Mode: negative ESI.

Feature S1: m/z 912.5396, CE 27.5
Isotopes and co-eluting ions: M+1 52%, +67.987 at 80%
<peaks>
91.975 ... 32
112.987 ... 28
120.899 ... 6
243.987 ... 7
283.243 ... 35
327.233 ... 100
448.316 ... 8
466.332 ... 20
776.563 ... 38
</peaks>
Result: Assigned ions: 283.243 C21H31-, 243.987 C4H7NO9P-. Likely the lipid PC 42:11;O (C50H78NO9P, [M+HCOO]-). Confidence 0.88. Eluted at 735 s.

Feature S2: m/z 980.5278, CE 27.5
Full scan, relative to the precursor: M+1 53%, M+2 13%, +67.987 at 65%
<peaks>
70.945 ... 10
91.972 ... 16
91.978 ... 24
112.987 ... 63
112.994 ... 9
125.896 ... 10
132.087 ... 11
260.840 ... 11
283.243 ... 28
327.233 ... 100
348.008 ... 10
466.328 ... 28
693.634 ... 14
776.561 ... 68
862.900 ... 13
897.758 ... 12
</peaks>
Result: Ion formula probably C52H80NNaO13P-. This ion alone may not settle the call. Confidence 0.78. Eluted at 735 s.

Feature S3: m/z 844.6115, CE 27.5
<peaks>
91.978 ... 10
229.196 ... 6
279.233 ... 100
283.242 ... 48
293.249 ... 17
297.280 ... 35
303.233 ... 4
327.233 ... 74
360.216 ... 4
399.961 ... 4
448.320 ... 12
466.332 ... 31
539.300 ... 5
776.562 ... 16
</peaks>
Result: Ion formula probably C46H87NO10P-. The spectrum may be mixed. Eluted at 735 s.

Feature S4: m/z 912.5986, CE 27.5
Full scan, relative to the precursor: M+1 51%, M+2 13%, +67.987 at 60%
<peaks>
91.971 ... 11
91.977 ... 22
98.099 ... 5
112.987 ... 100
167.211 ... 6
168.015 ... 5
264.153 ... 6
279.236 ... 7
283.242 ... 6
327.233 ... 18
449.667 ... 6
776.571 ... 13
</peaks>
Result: Composition C47H88NNaO12P-; not identified further. This ion alone may not settle the call. Eluted at 741 s.

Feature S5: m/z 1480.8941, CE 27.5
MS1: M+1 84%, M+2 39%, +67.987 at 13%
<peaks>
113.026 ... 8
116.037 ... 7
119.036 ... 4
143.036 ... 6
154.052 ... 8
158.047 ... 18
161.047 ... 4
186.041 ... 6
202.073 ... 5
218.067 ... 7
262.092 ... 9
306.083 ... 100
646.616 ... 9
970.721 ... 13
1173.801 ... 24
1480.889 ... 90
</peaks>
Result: Fragments: 306.083 C11H16NO9-, 262.092 C10H16NO7-, 158.047 C6H8NO4-. Ion formula probably C73H130N3O27-. Confidence 0.83. Eluted at 741 s.

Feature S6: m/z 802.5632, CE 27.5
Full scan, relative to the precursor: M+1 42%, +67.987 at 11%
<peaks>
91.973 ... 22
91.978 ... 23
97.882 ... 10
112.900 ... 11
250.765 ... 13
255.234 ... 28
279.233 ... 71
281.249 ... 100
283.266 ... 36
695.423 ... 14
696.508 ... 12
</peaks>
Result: Fragments: 283.266 C18H35O2-, 281.249 C18H33O2-, 279.233 C18H31O2-, 255.234 C16H31O2-. Ion C43H81NO10P-, likely [M+HCOO]- of C42H80NO8P; structure open. Class: Glycerophospholipids. Confidence 0.77. Eluted at 741 s.

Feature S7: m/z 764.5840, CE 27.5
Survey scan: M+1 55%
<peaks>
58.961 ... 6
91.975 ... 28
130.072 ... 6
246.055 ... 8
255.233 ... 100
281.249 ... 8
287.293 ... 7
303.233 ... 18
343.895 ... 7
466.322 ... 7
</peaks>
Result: Composition C41H83NO9P-; not identified further. Class: Glycerophospholipids. This scan alone may not settle the call. Confidence 0.95. Eluted at 741 s.

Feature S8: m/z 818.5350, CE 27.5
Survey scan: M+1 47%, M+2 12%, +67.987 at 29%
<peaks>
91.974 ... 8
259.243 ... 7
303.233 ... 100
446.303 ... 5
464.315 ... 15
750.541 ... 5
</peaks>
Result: Likely the lipid PE O-38:5 (C43H78NO7P, [M-H+HCOONa]-). This ion alone may not settle the call. Confidence 0.76. Eluted at 744 s.

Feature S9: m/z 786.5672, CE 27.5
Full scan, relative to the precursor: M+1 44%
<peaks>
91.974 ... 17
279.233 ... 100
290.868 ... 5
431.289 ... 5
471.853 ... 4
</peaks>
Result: Tentatively the lipid PC O-34:3 (C42H80NO7P, [M+HCOO]-). Confidence 0.58. Eluted at 744 s.

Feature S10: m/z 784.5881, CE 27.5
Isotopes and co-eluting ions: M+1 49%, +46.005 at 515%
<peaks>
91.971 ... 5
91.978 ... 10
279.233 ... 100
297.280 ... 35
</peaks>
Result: Fragment formulas: 297.280 C19H37O2-, 279.233 C18H31O2-. Ion C44H83NO8P-, likely [M-H]- of C44H84NO8P; structure open. Class: Glycerophospholipids. Confidence 0.88. Eluted at 745 s.

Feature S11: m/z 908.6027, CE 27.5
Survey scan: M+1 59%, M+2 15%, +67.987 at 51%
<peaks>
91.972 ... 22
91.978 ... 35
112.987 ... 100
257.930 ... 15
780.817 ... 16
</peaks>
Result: Ion formula probably C50H87NO11P-. This scan alone may not settle the call. Eluted at 745 s.

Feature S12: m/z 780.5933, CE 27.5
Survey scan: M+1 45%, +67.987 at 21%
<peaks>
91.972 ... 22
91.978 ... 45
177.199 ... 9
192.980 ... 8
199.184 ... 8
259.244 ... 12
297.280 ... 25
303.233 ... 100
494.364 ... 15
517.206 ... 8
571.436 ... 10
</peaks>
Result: Peaks explained: 303.233 C20H31O2-, 297.280 C19H37O2-. Ion C45H83NO7P-, likely [M-H]- of C45H84NO7P; structure open. Class: Glycerophospholipids. Confidence 0.93. Eluted at 745 s.

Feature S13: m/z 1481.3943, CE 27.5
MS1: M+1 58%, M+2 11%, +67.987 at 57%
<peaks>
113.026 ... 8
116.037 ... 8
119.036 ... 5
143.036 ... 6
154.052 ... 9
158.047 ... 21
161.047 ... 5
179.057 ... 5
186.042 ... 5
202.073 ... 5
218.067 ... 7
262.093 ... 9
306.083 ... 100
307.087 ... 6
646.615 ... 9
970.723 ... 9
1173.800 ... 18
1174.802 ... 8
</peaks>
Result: Small ions: 154.052 C7H8NO3-, 113.026 C5H5O3-. Formula: undetermined. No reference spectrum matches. Eluted at 750 s.

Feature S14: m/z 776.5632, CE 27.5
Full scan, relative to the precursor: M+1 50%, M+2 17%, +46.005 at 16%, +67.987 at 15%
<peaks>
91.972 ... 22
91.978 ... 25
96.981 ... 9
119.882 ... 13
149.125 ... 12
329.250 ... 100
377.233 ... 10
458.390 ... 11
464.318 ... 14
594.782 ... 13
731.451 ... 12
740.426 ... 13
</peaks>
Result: Ion C45H79NO7P-, likely [M-H]- of C45H80NO7P; structure open. Class: Glycerophospholipids. This scan alone may not settle the call. Confidence 0.93. Eluted at 756 s.

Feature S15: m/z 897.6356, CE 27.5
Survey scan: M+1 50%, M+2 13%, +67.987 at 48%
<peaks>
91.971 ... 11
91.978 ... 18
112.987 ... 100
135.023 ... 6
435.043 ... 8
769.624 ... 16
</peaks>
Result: Ion formula probably C47H91N2NaO10P-. This ion alone may not settle the call. Confidence 0.81. Eluted at 758 s.

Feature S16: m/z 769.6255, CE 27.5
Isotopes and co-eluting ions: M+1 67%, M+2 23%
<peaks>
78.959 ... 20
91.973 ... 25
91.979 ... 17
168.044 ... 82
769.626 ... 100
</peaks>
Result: Fragments: 168.044 C4H11NO4P-, 78.959 O3P-. Tentatively the lipid SM 39:2;O2 (C44H87N2O6P, [M-H]-). Confidence 0.63. Eluted at 758 s.

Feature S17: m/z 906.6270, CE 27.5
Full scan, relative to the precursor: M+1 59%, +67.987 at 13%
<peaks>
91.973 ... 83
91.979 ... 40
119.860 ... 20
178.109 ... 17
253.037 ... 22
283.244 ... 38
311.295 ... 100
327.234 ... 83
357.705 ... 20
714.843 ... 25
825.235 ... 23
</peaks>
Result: Tentatively the lipid PC 42:6 (C50H88NO8P, [M+HCOO]-). Confidence 0.56. Eluted at 758 s.

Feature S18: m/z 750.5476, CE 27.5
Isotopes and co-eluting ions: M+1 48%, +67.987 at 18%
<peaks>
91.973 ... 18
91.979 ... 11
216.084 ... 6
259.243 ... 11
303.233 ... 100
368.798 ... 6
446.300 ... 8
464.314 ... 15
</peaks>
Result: Main product ions: 464.314 C23H47NO6P-, 303.233 C20H31O2-, 259.243 C19H31-. Ion C43H77NO7P-, likely [M-H]- of C43H78NO7P; structure open. Class: Glycerophospholipids. Confidence 0.82. Eluted at 761 s.

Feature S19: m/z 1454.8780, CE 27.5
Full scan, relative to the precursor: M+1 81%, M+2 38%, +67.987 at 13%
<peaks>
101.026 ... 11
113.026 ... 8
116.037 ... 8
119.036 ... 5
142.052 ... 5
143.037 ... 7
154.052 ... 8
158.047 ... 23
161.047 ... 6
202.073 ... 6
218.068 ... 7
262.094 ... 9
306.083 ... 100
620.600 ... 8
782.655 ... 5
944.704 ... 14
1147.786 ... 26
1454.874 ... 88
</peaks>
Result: Fragments: 306.083 C11H16NO9-, 262.094 C10H16NO7-, 158.047 C6H8NO4-, 154.052 C7H8NO3-, 116.037 C4H6NO3-, 101.026 C4H5O3-. Ion formula probably C71H128N3O27-. Class: Sphingolipids. Confidence 0.86. Eluted at 761 s.

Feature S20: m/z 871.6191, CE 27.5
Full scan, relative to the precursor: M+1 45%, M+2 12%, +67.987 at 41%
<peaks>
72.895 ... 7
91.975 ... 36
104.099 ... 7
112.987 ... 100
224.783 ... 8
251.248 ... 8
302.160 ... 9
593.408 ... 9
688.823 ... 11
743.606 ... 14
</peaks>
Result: Ion formula probably C45H89N2NaO10P-. This ion alone may not settle the call. Eluted at 762 s.

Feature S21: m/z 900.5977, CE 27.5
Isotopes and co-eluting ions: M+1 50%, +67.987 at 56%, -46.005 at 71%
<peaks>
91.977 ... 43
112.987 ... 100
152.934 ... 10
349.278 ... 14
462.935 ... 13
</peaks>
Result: Ion formula probably C48H87NO12P-. This ion alone may not settle the call. Eluted at 762 s.

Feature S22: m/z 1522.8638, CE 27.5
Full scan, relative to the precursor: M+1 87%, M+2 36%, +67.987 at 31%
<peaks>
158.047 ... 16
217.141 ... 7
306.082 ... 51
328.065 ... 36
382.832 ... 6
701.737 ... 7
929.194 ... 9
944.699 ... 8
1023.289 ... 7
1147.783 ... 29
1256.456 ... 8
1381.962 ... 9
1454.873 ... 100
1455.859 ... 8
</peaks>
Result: [M-H+HCOONa]- of C71H129N3O27; a weak lead is CCCCCCCCCCCCCC=CC(O)C(COC1OC(CO)C(OC2OC(CO)C(OC3OC(CO)C(O)C(O)C3NC(C)=O)C(OC3(C(=O)O)CC(O)C(NC(=O)CO)C(C(O)C(O)CO)O3)C2O)C(O)C1O)NC(=O)CCCCCCCCCCCCCCCCCCCCC or something close to it. Class: Sphingolipids. This ion alone may not settle the call. Confidence 0.51. Eluted at 764 s.

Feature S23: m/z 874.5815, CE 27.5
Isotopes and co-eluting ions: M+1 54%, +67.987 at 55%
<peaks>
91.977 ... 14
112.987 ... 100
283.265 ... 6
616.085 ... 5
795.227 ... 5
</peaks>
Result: Ion formula probably C46H85NO12P-. Eluted at 765 s.

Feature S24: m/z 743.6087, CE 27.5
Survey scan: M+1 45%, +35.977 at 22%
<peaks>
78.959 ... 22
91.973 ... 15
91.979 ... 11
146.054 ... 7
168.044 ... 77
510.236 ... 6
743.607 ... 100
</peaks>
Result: Peaks explained: 168.044 C4H11NO4P-, 78.959 O3P-. Tentatively the lipid SM 37:1;O2 (C42H85N2O6P, [M-H]-). Confidence 0.55. Eluted at 765 s.

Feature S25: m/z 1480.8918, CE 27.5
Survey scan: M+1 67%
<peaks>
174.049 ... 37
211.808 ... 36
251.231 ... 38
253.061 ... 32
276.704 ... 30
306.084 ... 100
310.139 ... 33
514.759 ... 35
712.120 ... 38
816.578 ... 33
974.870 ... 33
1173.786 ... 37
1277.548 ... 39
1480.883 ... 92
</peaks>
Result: Ion C73H130N3O27-, likely [M-H]- of C73H131N3O27; structure open. This scan alone may not settle the call. Confidence 0.78. Eluted at 765 s.
Structure candidates for C73H131N3O27 [M-H]-, most likely first: CCCCCCCCC=CCCCCCCCCCCCCCC(=O)NC(COC1OC(CO)C(OC2OC(CO)C(OC3OC(CO)C(O)C(O)C3NC(C)=O)C(OC3(C(=O)O)CC(O)C(NC(=O)CO)C(C(O)C(O)CO)O3)C2O)C(O)C1O)C(O)C=CCCCCCCCCCCCCC 0.34; something else 0.66

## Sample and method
Organism or sample type: Mus musculus
Mass spectrometer: Thermo Q Exactive Orbitrap
Study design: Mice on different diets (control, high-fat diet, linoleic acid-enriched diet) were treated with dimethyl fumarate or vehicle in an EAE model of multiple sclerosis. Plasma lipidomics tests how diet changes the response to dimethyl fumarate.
Medium: control diet
Material: blood plasma
Treatment: dimethyl fumarate
Sample: chromatography: Reversed phase; Thermo Acclaim C30 (150 x 2.1mm,3um); sample source: Plasma
Title: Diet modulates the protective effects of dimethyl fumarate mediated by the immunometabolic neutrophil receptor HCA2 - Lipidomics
